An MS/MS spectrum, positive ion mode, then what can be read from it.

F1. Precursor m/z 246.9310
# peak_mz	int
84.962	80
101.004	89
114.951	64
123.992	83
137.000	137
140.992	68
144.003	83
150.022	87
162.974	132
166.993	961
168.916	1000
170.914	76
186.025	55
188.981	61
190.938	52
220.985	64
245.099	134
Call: Reads as inorganic or metal-containing ion. A better scan would help confirm this. Confidence 0.78. Observed at 0.7 min.

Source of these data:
MS platform: impact
Sample metadata: run type: standard; material: Pseudomonas aeruginosa secondary metabolite standards (PA mix)
Dataset: Porcine Gastric Mucin Impacts Pseudomonas aeruginosa Chemotype
